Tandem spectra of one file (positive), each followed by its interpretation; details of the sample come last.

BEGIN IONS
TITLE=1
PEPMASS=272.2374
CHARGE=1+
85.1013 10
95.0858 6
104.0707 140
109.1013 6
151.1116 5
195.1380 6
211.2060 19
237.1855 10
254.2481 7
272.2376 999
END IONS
Low-mass fragments fit 85.1013 C6H13+. RT 9.1 min.

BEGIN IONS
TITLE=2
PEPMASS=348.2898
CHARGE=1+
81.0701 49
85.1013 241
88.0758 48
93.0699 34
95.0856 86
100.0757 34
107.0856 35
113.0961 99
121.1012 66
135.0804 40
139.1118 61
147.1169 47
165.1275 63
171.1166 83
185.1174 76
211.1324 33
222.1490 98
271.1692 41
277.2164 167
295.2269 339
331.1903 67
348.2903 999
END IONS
The ion is C22H38NO2+. Likely class: Benzene and substituted derivatives. This scan alone may not settle the call. RT 9.2 min.

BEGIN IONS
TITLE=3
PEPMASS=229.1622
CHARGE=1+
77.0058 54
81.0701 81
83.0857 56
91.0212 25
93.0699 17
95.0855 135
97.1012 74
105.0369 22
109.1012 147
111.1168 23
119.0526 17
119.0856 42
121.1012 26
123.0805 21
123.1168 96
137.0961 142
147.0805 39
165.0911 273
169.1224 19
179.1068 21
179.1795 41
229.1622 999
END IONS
C13H25OS+; most likely C13H24OS as [M+H]+. No structure assigned. This scan alone may not settle the call. RT 9.4 min.

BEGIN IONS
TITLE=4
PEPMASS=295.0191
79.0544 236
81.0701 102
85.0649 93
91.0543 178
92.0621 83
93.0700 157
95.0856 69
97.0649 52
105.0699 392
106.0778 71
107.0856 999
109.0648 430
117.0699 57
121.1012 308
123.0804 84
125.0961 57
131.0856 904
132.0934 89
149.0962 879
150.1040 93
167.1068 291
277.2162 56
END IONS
Low-mass fragments fit 93.0700 C7H9+, 91.0543 C7H7+, 85.0649 C5H9O+, 81.0701 C6H9+, 79.0544 C6H7+. RT 9.3 min.

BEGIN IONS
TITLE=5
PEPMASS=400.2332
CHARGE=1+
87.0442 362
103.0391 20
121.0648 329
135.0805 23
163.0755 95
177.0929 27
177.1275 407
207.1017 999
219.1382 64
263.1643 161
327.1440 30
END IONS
C20H34NO7+; most likely C20H30O7 as [M+NH4]+. No structure assigned. Likely class: Benzene and substituted derivatives. RT 9.1 min.
Possible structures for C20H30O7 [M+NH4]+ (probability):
- Cc1cc(CCC(=O)OCCOCCOCC(=O)O)cc(C(C)(C)C)c1O (in silico) (0.10)
- something else (0.90)

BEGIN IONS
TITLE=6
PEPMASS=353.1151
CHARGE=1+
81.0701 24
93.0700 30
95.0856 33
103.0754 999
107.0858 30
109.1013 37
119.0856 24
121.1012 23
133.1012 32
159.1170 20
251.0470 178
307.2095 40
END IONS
Tentative composition C17H22O6P+. Likely class: Organic phosphoric acids and derivatives. This scan alone may not settle the call. RT 9.3 min.
Possible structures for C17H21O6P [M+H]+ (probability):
- COCCOCCOP(=O)(Oc1ccccc1)Oc1ccccc1 (in silico) (0.12)
- something else (0.88)

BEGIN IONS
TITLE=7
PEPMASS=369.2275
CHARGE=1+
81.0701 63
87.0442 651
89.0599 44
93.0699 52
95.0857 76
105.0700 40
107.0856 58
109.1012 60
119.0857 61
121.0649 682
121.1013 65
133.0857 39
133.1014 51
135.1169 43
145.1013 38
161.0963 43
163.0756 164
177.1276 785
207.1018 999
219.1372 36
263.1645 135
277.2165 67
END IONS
Tentatively Cc1cc(CCC(=O)OCCOCCOCCO)cc(C(C)(C)C)c1O (C20H32O6, [M+H]+). Likely class: Benzene and substituted derivatives. RT 9.0 min.
Possible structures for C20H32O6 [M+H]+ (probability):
- Cc1cc(CCC(=O)OCCOCCOCCO)cc(C(C)(C)C)c1O (0.70)
- something else (0.30)

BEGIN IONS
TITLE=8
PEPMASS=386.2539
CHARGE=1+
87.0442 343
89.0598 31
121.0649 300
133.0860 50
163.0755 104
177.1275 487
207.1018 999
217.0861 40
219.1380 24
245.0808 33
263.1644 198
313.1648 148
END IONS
[M+NH4]+ of C20H32O6, probably Cc1cc(CCC(=O)OCCOCCOCCO)cc(C(C)(C)C)c1O. Likely class: Benzene and substituted derivatives. RT 9.0 min.
Possible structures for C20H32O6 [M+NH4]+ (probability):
- Cc1cc(CCC(=O)OCCOCCOCCO)cc(C(C)(C)C)c1O (0.79)
- something else (0.21)

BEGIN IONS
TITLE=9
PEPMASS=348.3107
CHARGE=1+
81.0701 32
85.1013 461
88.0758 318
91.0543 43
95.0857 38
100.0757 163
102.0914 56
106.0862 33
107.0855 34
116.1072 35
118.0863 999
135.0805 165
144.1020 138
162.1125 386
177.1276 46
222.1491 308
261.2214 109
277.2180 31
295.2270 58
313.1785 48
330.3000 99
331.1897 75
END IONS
C19H42NO4+; most likely C19H41NO4 as [M+H]+. No structure assigned. RT 9.3 min.
Possible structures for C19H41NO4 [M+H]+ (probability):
- 1-[bis(2-hydroxyethyl)amino]-3-dodecoxypropan-2-ol, CCCCCCCCCCCCOCC(O)CN(CCO)CCO (0.27)
- something else (0.73)

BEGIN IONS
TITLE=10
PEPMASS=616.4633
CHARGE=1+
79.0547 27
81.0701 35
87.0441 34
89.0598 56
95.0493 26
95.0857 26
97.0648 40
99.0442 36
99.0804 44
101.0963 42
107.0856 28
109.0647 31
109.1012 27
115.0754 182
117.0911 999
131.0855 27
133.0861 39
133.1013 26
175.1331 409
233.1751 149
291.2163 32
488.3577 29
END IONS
Tentatively PPG (10), CC(O)COC(C)COC(C)COC(C)COC(C)COC(C)COC(C)COC(C)COC(C)COC(C)CO (C30H62O11, [M+NH4]+). RT 9.3 min.
Possible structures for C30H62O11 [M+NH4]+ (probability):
- PPG (10), CC(O)COC(C)COC(C)COC(C)COC(C)COC(C)COC(C)COC(C)COC(C)COC(C)CO (0.67)
- CC(O)COC(C)COC(C)COC(C)COC(C)COCC(C)OCC(C)OCC(C)OCC(C)OCC(C)O (0.07)
- something else (0.26)

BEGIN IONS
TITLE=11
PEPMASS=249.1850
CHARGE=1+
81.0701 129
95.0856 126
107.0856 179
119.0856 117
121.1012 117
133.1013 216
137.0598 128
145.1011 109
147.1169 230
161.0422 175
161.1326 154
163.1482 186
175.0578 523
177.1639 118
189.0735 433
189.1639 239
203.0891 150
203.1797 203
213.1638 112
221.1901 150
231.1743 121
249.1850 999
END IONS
Losses from the precursor: H2O to 231.1743, CO to 221.1901, CH2O2 to 203.1797, C2H4O2 to 189.1639. The ion is C16H25O2+. RT 9.1 min.

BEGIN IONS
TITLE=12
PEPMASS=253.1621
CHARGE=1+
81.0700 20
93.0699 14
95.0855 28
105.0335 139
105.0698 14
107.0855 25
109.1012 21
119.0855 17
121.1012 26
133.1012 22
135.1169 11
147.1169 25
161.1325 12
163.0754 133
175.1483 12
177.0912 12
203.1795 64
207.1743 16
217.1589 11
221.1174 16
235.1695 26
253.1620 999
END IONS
Tentative composition C15H23O3+. What was isolated is the M+2 isotope of that ion. RT 9.4 min.

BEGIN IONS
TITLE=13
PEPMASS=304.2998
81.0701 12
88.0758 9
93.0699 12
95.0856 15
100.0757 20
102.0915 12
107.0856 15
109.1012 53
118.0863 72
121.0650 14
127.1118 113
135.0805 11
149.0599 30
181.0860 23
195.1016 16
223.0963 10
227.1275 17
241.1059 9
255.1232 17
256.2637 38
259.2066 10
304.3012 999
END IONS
Tentative composition C21H38N+. This scan alone may not settle the call. RT 9.3 min.

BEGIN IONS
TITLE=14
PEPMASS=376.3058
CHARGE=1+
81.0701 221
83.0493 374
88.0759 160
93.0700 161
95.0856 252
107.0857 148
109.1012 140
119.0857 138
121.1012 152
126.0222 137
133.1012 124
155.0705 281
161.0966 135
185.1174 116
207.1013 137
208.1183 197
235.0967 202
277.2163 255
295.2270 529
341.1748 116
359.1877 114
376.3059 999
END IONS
Tentative composition C20H42NO5+. This scan alone may not settle the call. RT 9.2 min.

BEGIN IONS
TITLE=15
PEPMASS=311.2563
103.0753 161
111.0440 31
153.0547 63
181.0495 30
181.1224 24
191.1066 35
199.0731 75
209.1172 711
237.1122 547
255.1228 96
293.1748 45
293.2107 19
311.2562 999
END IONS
Low-mass fragments fit 103.0753 C5H11O2+. RT 9.4 min.

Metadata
Source given for the study: environmental samples
Instrument: Q Exactive
Study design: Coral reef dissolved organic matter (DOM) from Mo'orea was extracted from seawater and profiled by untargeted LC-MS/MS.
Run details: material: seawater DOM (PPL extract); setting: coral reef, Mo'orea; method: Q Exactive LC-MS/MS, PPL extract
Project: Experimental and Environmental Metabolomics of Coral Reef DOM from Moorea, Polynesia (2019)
